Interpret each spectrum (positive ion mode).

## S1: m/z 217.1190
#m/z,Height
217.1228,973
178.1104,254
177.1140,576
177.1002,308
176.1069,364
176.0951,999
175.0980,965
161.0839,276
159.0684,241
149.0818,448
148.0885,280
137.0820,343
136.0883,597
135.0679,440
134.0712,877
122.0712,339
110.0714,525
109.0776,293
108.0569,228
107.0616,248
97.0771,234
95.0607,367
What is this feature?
Fragments with one fitting formula: 149.0818 C7H9N4+, 137.0820 C6H9N4+, 134.0712 C7H8N3+, 110.0714 C5H8N3+, 95.0607 C5H7N2+. Possible markers: 110.0714 (histidine immonium). No formula scored well. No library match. Elutes at 6.6 min.

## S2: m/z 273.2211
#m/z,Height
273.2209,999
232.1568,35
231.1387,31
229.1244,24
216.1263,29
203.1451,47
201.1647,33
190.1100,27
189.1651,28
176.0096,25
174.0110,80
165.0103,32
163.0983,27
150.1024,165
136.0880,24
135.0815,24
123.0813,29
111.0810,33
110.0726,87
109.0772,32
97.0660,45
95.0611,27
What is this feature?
Best ion formula, uncertain: C19H29O+. A better scan would help confirm this. Elutes at 6.6 min.

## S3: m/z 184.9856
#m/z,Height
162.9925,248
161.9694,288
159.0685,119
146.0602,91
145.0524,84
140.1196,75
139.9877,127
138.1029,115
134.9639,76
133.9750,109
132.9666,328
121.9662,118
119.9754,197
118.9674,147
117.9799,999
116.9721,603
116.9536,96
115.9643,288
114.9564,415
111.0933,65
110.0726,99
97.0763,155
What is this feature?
Reads as inorganic or metal-containing ion. Elutes at 6.6 min.

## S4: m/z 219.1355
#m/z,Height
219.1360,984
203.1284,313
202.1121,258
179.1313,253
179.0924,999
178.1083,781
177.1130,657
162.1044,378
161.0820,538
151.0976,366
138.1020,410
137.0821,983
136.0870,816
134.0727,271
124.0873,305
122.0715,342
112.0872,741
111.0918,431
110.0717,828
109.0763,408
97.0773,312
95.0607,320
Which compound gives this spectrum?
Fragments: 178.1083 C8H12N5+, 161.0820 C8H9N4+, 137.0821 C6H9N4+, 136.0870 C7H10N3+, 112.0872 C5H10N3+, 110.0717 C5H8N3+. The ion is C10H15N6+. Elutes at 6.7 min.

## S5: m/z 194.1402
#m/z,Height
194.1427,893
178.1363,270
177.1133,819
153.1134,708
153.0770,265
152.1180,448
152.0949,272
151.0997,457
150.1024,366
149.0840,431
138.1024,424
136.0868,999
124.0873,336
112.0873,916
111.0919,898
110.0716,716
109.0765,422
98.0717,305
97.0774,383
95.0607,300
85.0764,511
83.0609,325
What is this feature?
Losses from the precursor: NH3 to 177.1133. Candidate ion formulas, none certain: C9H16N5+, score 0.86. If right, neutral C9H15N5, [M+H]+. Assuming C9H16N5+: fragments: 136.0868 C7H10N3+, 112.0873 C5H10N3+, 111.0919 C6H11N2+, 110.0716 C5H8N3+. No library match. Elutes at 6.7 min.

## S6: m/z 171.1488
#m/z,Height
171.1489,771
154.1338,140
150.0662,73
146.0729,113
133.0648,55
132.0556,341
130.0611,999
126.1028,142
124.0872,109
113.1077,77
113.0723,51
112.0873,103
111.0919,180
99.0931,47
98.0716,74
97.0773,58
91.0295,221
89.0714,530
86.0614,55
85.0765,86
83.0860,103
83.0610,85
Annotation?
Best ion formula, uncertain: C9H19N2O+. This spectrum alone may not be enough to confirm it. Elutes at 6.9 min.

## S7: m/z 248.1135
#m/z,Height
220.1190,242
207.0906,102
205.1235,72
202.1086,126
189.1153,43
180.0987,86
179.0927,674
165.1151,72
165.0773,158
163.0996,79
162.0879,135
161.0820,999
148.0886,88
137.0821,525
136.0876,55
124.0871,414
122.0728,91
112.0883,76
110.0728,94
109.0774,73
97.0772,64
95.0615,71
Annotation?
Losses from the precursor: CO to 220.1190, CH2O2 to 202.1086. Candidate ion formulas, none certain: C11H14N5O2+, score 0.54. If right, neutral C11H13N5O2, [M+H]+. Assuming C11H14N5O2+: fragment formulas: 179.0927 C8H11N4O+, 161.0820 C8H9N4+. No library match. Elutes at 7.0 min.

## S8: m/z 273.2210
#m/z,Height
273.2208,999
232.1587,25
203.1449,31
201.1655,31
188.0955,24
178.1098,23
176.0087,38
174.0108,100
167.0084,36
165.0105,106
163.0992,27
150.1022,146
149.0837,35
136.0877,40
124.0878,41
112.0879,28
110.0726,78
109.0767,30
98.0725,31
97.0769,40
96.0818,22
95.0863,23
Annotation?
Best ion formula, uncertain: C19H29O+. A better scan would help confirm this. Elutes at 7.0 min.

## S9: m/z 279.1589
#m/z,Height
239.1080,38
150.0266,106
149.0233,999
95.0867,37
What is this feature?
Ion C16H23O4+, likely [M+H]+ of C16H22O4; structure open. Likely class: Benzene and substituted derivatives. A better scan would help confirm this. Elutes at 7.0 min.
Candidates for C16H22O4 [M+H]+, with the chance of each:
  Dibutyl phthalate, CCCCOC(=O)c1ccccc1C(=O)OCCCC, p=0.06
  Diisobutyl phthalate, CC(C)COC(=O)c1ccccc1C(=O)OCC(C)C, p=0.05
  other, p=0.89

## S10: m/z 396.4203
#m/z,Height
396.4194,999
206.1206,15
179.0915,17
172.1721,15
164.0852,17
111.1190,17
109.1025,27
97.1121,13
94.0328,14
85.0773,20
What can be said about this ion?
Best ion formula, uncertain: C26H54NO+. A better scan would help confirm this. Elutes at 7.0 min.

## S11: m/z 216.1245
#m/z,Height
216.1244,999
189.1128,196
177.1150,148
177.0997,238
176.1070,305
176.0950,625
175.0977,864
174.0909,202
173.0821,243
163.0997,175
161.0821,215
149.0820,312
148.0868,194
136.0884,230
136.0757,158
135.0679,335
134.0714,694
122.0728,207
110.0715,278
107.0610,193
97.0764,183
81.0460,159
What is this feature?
Losses from the precursor: HCN to 189.1128. Best ion formula, uncertain: C11H14N5+. This spectrum alone may not be enough to confirm it. Elutes at 7.0 min.

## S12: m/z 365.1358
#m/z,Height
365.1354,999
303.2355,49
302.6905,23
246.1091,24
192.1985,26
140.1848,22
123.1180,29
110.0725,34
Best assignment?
The ion is C20H22NaO5+. Another ion of the same compound would help confirm this. Elutes at 7.0 min.

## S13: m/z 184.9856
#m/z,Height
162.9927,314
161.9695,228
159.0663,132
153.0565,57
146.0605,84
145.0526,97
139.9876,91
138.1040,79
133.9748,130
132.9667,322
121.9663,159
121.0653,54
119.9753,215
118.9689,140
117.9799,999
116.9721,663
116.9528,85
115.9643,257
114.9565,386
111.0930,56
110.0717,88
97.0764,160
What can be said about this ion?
Reads as inorganic or metal-containing ion. Elutes at 7.0 min.

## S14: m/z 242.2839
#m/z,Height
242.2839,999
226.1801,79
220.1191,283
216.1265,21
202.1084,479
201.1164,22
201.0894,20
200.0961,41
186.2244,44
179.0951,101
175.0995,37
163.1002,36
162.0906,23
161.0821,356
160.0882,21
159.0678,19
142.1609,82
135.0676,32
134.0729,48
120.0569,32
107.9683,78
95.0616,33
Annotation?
Best ion formula, uncertain: C16H36N+. Much of the strong signal is not assigned to this ion. Elutes at 7.1 min.

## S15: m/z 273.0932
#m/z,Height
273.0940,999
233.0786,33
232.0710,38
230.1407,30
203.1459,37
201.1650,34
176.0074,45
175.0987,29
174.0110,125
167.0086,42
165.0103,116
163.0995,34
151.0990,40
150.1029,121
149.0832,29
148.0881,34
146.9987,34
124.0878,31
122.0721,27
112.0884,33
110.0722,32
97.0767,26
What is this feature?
No formula scored well. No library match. Elutes at 7.2 min.

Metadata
Species named by the depositors: Bike
Mass spectrometer: Q Exactive
Preparation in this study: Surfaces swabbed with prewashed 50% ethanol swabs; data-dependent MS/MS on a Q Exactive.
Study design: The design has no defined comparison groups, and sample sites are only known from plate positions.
Setting: bike and helmet surfaces
Material: swab of bike, helmet or lock surface
Extract: 50% ethanol swab
Study: Wide MS Course Human Habitat Group 1
